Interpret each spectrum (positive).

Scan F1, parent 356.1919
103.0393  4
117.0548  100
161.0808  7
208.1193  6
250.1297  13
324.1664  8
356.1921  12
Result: Candidate ion formulas, none certain: C14H30NO9+ (score 0.59, explains 74%). If right, neutral C14H26O9, [M+NH4]+. Assuming C14H30NO9+: assigned ions: 324.1664 C13H26NO8+, 250.1297 C10H20NO6+, 161.0808 C7H13O4+, 117.0548 C5H9O3+. Observed at 286 s.

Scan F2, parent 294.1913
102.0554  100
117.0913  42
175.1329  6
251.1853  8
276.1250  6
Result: Tentative composition C13H28NO6+. The call may need more than this one scan. Observed at 294 s.
Assigned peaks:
  117.0913 C6H13O2+
  175.1329 C9H19O3+
  251.1853 C12H27O5+ (loss of HNCO)

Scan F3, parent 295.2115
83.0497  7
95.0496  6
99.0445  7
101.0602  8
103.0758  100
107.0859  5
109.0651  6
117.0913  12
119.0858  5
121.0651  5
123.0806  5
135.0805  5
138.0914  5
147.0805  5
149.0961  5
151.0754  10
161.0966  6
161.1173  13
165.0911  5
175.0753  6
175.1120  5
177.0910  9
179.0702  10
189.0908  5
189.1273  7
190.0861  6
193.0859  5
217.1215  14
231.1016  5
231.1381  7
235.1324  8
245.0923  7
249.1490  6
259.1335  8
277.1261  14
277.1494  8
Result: Likely formula C14H30O6 ([M+H]+, ion C14H31O6+). Observed at 298 s.
Assigned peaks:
  83.0497 C5H7O+
  95.0496 C6H7O+
  99.0445 C5H7O2+
  101.0602 C5H9O2+
  103.0758 C5H11O2+
  107.0859 C8H11+
  109.0651 C7H9O+
  117.0913 C6H13O2+
  119.0858 C9H11+
  121.0651 C8H9O+
  147.0805 C10H11O+
  151.0754 C9H11O2+
  161.0966 C11H13O+
  161.1173 C8H17O3+

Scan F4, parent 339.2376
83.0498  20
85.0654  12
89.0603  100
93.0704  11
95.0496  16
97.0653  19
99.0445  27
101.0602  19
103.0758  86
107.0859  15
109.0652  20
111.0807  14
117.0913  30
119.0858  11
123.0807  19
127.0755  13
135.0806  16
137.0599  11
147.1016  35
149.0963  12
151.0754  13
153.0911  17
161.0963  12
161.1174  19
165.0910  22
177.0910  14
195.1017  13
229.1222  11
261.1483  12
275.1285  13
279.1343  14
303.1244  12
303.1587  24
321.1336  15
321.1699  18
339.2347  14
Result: Likely formula C16H34O7 ([M+H]+, ion C16H35O7+). Observed at 307 s.
Assigned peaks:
  83.0498 C5H7O+
  85.0654 C5H9O+
  89.0603 C4H9O2+
  93.0704 C7H9+
  95.0496 C6H7O+
  97.0653 C6H9O+
  99.0445 C5H7O2+
  101.0602 C5H9O2+
  103.0758 C5H11O2+
  107.0859 C8H11+
  109.0652 C7H9O+
  111.0807 C7H11O+
  117.0913 C6H13O2+
  119.0858 C9H11+
  127.0755 C7H11O2+
  137.0599 C8H9O2+
  147.1016 C7H15O3+
  151.0754 C9H11O2+
  153.0911 C9H13O2+
  161.0963 C11H13O+
  161.1174 C8H17O3+
  165.0910 C10H13O2+
  177.0910 C11H13O2+
  339.2347 C16H35O7+ precursor

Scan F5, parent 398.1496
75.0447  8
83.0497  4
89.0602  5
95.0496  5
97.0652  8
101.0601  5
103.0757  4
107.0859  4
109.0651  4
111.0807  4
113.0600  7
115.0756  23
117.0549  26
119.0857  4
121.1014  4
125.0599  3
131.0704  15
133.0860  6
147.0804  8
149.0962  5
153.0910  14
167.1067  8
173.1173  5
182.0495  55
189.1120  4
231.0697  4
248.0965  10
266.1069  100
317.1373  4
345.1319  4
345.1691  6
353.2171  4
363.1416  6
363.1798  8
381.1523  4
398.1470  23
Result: Tentative composition C16H24N5O5S+. Observed at 311 s.
Structure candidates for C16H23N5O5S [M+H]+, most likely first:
  2-Methylthioribosyl-trans-zeatin, CSc1nc(NCC=C(C)CO)c2ncn(C3OC(CO)C(O)C3O)c2n1 29%
  CSc1nc(NC(O)C=C(C)C)c2ncn(C3OC(CO)C(O)C3O)c2n1 4%
  C=C(C)CC(O)Nc1nc(SC)nc2c1ncn2C1OC(CO)C(O)C1O 4%
  not listed 63%
Assigned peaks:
  75.0447 C3H7O2+
  89.0602 C4H9O2+
  95.0496 C6H7O+
  97.0652 C6H9O+
  101.0601 C5H9O2+
  103.0757 C5H11O2+
  107.0859 C8H11+
  111.0807 C7H11O+
  113.0600 C6H9O2+
  115.0756 C6H11O2+
  117.0549 C5H9O3+
  131.0704 C6H11O3+
  147.0804 C10H11O+
  153.0910 C9H13O2+
  167.1067 C10H15O2+
  173.1173 C9H17O3+
  182.0495 C6H8N5S+
  248.0965 C11H14N5S+
  266.1069 C11H16N5OS+
  398.1470 C16H24N5O5S+ precursor

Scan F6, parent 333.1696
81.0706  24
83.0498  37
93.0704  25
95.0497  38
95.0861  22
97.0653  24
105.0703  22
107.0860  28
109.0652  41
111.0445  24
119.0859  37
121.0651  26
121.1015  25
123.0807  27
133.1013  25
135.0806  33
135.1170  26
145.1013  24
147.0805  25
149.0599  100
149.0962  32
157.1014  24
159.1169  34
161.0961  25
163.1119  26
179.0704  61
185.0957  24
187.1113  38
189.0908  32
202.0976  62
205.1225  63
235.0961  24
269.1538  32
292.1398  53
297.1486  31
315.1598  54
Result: Losses from the precursor: H2O to 315.1598, 2 H2O to 297.1486, CH2O2 + H2O to 269.1538, C6H10O4 to 187.1113. By mass alone: 163.1119 C11H15O+, 159.1169 C12H15+, 157.1014 C12H13+, 135.1170 C10H15+, 121.0651 C8H9O+, 119.0859 C9H11+, 111.0445 C6H7O2+, 109.0652 C7H9O+, 107.0860 C8H11+, 105.0703 C8H9+, 97.0653 C6H9O+, 95.0861 C7H11+, 95.0497 C6H7O+, 93.0704 C7H9+. Observed at 313 s.

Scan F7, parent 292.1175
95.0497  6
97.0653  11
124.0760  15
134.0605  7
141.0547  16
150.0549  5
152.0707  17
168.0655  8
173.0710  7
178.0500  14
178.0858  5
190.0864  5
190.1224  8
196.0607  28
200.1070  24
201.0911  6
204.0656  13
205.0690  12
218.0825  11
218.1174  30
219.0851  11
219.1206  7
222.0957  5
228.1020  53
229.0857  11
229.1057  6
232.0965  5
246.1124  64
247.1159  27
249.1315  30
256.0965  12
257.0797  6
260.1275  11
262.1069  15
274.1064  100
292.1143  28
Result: Likely formula C15H17NO5 ([M+H]+, ion C15H18NO5+). Observed at 323 s.
Assigned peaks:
  95.0497 C6H7O+
  97.0653 C6H9O+
  124.0760 C7H10NO+
  134.0605 C8H8NO+
  141.0547 C7H9O3+
  150.0549 C8H8NO2+
  152.0707 C8H10NO2+
  168.0655 C8H10NO3+
  178.0500 C9H8NO3+
  178.0858 C10H12NO2+
  190.0864 C11H12NO2+
  190.1224 C12H16NO+
  196.0607 C9H10NO4+ (loss of C6H8O)
  200.1070 C13H14NO+ (loss of C2H4O4)
  201.0911 C13H13O2+ (loss of C2H5NO3)
  204.0656 C11H10NO3+ (loss of C4H8O2)
  218.1174 C13H16NO2+ (loss of C2H2O3)
  228.1020 C14H14NO2+ (loss of CH2O2 + H2O)
  229.0857 C14H13O3+ (loss of CH5NO2)
  232.0965 C13H14NO3+ (loss of C2H4O2)
  246.1124 C14H16NO3+ (loss of CH2O2)
  256.0965 C15H14NO3+ (loss of 2 H2O)
  262.1069 C14H16NO4+ (loss of CH2O)

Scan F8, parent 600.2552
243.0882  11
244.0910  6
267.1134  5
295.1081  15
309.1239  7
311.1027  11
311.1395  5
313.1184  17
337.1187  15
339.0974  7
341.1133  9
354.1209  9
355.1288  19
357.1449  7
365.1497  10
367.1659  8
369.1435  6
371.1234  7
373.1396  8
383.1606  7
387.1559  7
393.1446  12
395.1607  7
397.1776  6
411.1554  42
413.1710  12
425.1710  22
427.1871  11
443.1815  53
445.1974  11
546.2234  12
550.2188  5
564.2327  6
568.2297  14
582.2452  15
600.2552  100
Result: Candidate ion formulas, none certain: C30H38N3O10+ (score 0.56, explains 96%). If right, neutral C30H37N3O10, [M+H]+. Assuming C30H38N3O10+: assigned ions: 582.2452 C30H36N3O9+, 568.2297 C29H34N3O9+, 550.2188 C29H32N3O8+, 546.2234 C30H32N3O7+, 445.1974 C23H29N2O7+, 443.1815 C23H27N2O7+, 427.1871 C23H27N2O6+, 425.1710 C23H25N2O6+, 413.1710 C22H25N2O6+, 411.1554 C22H23N2O6+, 395.1607 C22H23N2O5+, 393.1446 C22H21N2O5+, 387.1559 C20H23N2O6+, 383.1606 C21H23N2O5+, 373.1396 C19H21N2O6+, 371.1234 C19H19N2O6+, 367.1659 C21H23N2O4+, 365.1497 C21H21N2O4+, 357.1449 C19H21N2O5+, 355.1288 C19H19N2O5+, 341.1133 C18H17N2O5+, 339.0974 C18H15N2O5+, 337.1187 C19H17N2O4+, 313.1184 C17H17N2O4+, 311.1395 C18H19N2O3+, 311.1027 C17H15N2O4+, 309.1239 C18H17N2O3+, 295.1081 C17H15N2O3+, 267.1134 C16H15N2O2+. Losses from the precursor: H2O to 582.2452, CH4O to 568.2297, 3 H2O to 546.2234. Observed at 326 s.

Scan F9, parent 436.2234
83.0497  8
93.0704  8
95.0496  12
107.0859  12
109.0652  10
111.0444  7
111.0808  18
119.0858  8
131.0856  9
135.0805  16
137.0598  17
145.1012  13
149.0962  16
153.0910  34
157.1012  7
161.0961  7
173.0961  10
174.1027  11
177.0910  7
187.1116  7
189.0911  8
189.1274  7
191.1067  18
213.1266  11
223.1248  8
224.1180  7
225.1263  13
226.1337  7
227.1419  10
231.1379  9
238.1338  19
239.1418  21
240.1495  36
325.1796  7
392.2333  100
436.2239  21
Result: Candidate ion formulas, none certain: C25H30N3O4+ (score 0.87, explains 100%). If right, neutral C25H29N3O4, [M+H]+. Assuming C25H30N3O4+: fragment formulas: 392.2333 C24H30N3O2+, 325.1796 C21H25O3+, 240.1495 C15H18N3+, 238.1338 C15H16N3+, 231.1379 C15H19O2+, 226.1337 C14H16N3+, 224.1180 C14H14N3+, 191.1067 C12H15O2+, 189.1274 C13H17O+, 189.0911 C12H13O2+, 187.1116 C13H15O+, 177.0910 C11H13O2+, 174.1027 C10H12N3+, 173.0961 C12H13O+, 161.0961 C11H13O+, 157.1012 C12H13+, 153.0910 C9H13O2+, 137.0598 C8H9O2+, 131.0856 C10H11+, 119.0858 C9H11+, 111.0808 C7H11O+, 111.0444 C6H7O2+, 109.0652 C7H9O+, 107.0859 C8H11+, 95.0496 C6H7O+, 93.0704 C7H9+, 83.0497 C5H7O+. Losses from the precursor: CO2 to 392.2333. Observed at 338 s.

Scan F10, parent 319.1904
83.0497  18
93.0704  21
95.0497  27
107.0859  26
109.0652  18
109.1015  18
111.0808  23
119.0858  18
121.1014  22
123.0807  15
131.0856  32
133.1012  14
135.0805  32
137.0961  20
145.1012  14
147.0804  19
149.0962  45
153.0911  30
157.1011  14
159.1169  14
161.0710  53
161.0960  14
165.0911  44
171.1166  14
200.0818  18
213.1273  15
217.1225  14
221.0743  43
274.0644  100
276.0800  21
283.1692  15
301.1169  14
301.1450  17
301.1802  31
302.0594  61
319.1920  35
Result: Tentative composition C19H27O4+. Observed at 344 s.
Assigned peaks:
  83.0497 C5H7O+
  93.0704 C7H9+
  95.0497 C6H7O+
  107.0859 C8H11+
  109.0652 C7H9O+
  109.1015 C8H13+
  111.0808 C7H11O+
  119.0858 C9H11+
  131.0856 C10H11+
  137.0961 C9H13O+
  147.0804 C10H11O+
  153.0911 C9H13O2+
  157.1011 C12H13+
  159.1169 C12H15+
  161.0960 C11H13O+
  165.0911 C10H13O2+
  171.1166 C13H15+
  213.1273 C15H17O+
  217.1225 C14H17O2+
  283.1692 C19H23O2+ (loss of 2 H2O)
  301.1802 C19H25O3+ (loss of H2O)
  319.1920 C19H27O4+ precursor

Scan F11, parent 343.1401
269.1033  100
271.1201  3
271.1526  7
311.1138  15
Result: Candidate ion formulas, none certain: C17H19N4O4+ (score 0.70, explains 93%). If right, neutral C17H18N4O4, [M+H]+. Assuming C17H19N4O4+: main product ions: 311.1138 C16H15N4O3+, 269.1033 C14H13N4O2+. Losses from the precursor: CH4O to 311.1138. Observed at 346 s.

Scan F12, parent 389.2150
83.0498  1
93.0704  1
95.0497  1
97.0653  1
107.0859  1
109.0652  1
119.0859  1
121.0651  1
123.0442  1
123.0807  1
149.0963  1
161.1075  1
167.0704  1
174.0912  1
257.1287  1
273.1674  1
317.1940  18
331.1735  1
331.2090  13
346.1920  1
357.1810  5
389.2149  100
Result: Likely formula C17H34O8 ([M+Na]+, ion C17H34NaO8+). Observed at 352 s.
Structure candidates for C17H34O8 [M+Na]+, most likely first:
  CCCCOCCOCCOCCOCCOCCOCCC(=O)O 23%
  CC(O)COC(C)COC(C)COC(C)COC(C)COCC(=O)O (in silico) 7%
  not listed 70%
Assigned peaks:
  83.0498 C5H7O+
  95.0497 C6H7O+
  109.0652 C7H9O+
  273.1674 C12H26NaO5+
  317.1940 C14H30NaO6+ (loss of C3H4O2)
  331.1735 C14H28NaO7+ (loss of C3H6O)
  331.2090 C15H32NaO6+ (loss of C2H2O2)
  389.2149 C17H34NaO8+ precursor

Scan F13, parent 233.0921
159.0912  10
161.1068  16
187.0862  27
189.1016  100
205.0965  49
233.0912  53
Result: Likely formula C12H12N2O3 ([M+H]+, ion C12H13N2O3+). Observed at 352 s.
Structure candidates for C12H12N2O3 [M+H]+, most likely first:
  4,6,7-trimethyl-3-oxoquinoxaline-2-carboxylic acid, Cc1cc2nc(C(=O)O)c(=O)n(C)c2cc1C 15%
  2-(6,7-dimethyl-3-oxo-4H-quinoxalin-2-yl)acetic acid, Cc1cc2nc(CC(=O)O)c(=O)[nH]c2cc1C 7%
  not listed 78%
Assigned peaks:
  159.0912 C10H11N2+ (loss of C2H2O3)
  161.1068 C10H13N2+ (loss of C2O3)
  187.0862 C11H11N2O+ (loss of CH2O2)
  189.1016 C11H13N2O+ (loss of CO2)
  205.0965 C11H13N2O2+ (loss of CO)
  233.0912 C12H13N2O3+ precursor

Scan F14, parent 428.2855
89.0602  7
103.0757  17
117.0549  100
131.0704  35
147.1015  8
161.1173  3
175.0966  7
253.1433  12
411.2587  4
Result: Likely formula C19H38O9 ([M+NH4]+, ion C19H42NO9+). Observed at 352 s.
Structure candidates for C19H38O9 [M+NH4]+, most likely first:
  COC(=O)CCOCCOCCOCCOCCOCCOCCOC(C)C 17%
  CCOCCOCCOCCOCCOCCOCCOCCC(=O)OCC 14%
  not listed 69%
Assigned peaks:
  89.0602 C4H9O2+
  103.0757 C5H11O2+
  117.0549 C5H9O3+
  131.0704 C6H11O3+
  147.1015 C7H15O3+
  175.0966 C8H15O4+

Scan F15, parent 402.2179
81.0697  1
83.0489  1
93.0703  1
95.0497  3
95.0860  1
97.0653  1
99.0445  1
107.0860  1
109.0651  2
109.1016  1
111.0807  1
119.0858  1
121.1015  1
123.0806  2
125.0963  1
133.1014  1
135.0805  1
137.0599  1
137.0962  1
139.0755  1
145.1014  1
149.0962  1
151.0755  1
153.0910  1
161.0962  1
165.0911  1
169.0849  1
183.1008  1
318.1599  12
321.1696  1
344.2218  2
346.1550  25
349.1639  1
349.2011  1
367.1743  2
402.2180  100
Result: Candidate ion formulas, none certain: C25H28N3O2+ (score 0.60, explains 87%). If right, neutral C25H27N3O2, [M+H]+. Assuming C25H28N3O2+: main product ions: 346.1550 C21H20N3O2+, 318.1599 C20H20N3O+, 165.0911 C10H13O2+, 161.0962 C11H13O+, 153.0910 C9H13O2+, 151.0755 C9H11O2+, 139.0755 C8H11O2+, 137.0962 C9H13O+, 119.0858 C9H11+, 111.0807 C7H11O+, 109.1016 C8H13+, 109.0651 C7H9O+, 107.0860 C8H11+, 99.0445 C5H7O2+, 97.0653 C6H9O+, 95.0860 C7H11+, 95.0497 C6H7O+, 93.0703 C7H9+, 83.0489 C5H7O+. Losses from the precursor: C4H8 to 346.1550. Observed at 370 s.

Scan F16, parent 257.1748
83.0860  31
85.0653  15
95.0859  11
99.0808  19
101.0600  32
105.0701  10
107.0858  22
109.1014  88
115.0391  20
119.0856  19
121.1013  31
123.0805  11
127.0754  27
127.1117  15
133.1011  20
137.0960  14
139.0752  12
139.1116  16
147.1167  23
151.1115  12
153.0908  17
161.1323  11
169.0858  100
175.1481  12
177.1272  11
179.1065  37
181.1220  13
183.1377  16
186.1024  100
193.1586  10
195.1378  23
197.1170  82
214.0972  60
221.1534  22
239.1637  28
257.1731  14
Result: Likely formula C14H24O4 ([M+H]+, ion C14H25O4+). Observed at 370 s.
Assigned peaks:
  83.0860 C6H11+
  85.0653 C5H9O+
  95.0859 C7H11+
  99.0808 C6H11O+
  101.0600 C5H9O2+
  105.0701 C8H9+
  107.0858 C8H11+
  109.1014 C8H13+
  115.0391 C5H7O3+
  119.0856 C9H11+
  127.0754 C7H11O2+
  127.1117 C8H15O+
  137.0960 C9H13O+
  139.0752 C8H11O2+
  139.1116 C9H15O+
  147.1167 C11H15+
  151.1115 C10H15O+
  153.0908 C9H13O2+
  161.1323 C12H17+ (loss of C2H8O4)
  169.0858 C9H13O3+ (loss of C5H12O)
  175.1481 C13H19+ (loss of CH6O4)
  177.1272 C12H17O+ (loss of C2H8O3)
  179.1065 C11H15O2+ (loss of C3H10O2)
  181.1220 C11H17O2+ (loss of C3H8O2)
  183.1377 C11H19O2+ (loss of C3H6O2)
  193.1586 C13H21O+ (loss of CH2O2 + H2O)
  195.1378 C12H19O2+ (loss of C2H6O2)
  197.1170 C11H17O3+ (loss of C3H8O)
  221.1534 C14H21O2+ (loss of 2 H2O)
  239.1637 C14H23O3+ (loss of H2O)
  257.1731 C14H25O4+ precursor

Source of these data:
Study organism: Bacillariophyta
Mass spectrometer: Q Exactive
Study design: The design appears to include several culture groups (coded 1, 2 and C) with blanks and a pooled QC.
Preparation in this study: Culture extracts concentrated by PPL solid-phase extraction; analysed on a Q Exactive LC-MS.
Run details: extract: PPL solid-phase extraction
Dataset: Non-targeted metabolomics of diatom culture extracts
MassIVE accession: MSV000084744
